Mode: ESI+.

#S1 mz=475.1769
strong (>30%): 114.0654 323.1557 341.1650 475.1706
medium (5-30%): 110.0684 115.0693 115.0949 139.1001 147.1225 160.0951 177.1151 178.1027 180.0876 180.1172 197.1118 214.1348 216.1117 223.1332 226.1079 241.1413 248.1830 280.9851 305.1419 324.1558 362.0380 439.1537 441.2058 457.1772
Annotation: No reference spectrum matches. No confident formula. Precursor loses 2 H2O to 439.1537. RT 201 s.

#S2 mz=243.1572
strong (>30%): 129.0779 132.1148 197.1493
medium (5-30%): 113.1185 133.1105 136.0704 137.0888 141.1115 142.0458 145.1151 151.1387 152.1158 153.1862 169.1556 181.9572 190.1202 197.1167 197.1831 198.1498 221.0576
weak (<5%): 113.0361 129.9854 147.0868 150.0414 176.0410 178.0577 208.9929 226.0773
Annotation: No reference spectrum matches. Formula candidates: C9H19N6O2+ (score 0.35, explains 61%). Precursor loses C2H2O3 to 169.1556. Low-mass fragments fit 132.1148 C5H14N3O+. RT 548 s.

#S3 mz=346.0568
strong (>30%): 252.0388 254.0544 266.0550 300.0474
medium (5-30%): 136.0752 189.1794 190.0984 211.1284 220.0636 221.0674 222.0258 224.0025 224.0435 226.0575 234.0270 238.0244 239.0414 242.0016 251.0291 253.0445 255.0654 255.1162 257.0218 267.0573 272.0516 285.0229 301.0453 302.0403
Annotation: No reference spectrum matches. No confident formula. RT 625 s.

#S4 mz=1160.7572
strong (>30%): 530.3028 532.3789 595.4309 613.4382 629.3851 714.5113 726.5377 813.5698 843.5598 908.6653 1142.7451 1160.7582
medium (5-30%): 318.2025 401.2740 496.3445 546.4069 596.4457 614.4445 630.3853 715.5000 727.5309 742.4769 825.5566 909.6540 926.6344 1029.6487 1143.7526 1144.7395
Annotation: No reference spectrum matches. No confident formula. Precursor loses H2O to 1142.7451. RT 657 s.

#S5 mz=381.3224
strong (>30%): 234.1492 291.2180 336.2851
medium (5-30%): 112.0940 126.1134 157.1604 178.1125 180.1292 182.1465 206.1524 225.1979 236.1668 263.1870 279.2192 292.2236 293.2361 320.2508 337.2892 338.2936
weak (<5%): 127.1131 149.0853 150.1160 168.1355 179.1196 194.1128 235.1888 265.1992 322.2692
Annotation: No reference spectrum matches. Formula candidates: C21H41N4O2+ (score 0.11, explains 67%). Low-mass fragments fit 157.1604 C10H21O+. RT 855 s.

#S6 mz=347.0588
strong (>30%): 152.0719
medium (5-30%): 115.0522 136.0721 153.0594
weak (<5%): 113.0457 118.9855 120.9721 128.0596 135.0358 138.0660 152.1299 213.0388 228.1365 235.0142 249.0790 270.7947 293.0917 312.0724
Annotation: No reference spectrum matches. Formula candidates: C10H17N2NaO8P+ (score 0.19, explains 89%). RT 1004 s.

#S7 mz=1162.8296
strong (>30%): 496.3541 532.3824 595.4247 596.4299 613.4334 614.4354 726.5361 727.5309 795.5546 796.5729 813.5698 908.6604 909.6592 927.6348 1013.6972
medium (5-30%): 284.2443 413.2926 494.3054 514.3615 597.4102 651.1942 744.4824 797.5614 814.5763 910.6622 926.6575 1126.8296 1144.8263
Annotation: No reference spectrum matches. No confident formula. Precursor loses H2O to 1144.8263. RT 1113 s.

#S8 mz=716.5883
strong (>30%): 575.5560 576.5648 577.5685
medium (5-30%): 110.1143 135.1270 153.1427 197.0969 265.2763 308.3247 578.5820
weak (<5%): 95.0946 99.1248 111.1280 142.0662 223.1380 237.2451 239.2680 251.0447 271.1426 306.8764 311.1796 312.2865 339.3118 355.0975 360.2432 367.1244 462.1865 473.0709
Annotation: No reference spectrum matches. Formula candidates: C44H78NO6+ (score 0.11, explains 71%). RT 1124 s.

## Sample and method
Study organism: Colostethus panamansis
Instrument: maXis
Study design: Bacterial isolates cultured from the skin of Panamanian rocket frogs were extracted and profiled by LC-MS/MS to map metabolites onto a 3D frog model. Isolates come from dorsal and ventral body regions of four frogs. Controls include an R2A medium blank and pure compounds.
This injection: extract: ethyl acetate; medium: R2A broth; setting: dorsal skin
Data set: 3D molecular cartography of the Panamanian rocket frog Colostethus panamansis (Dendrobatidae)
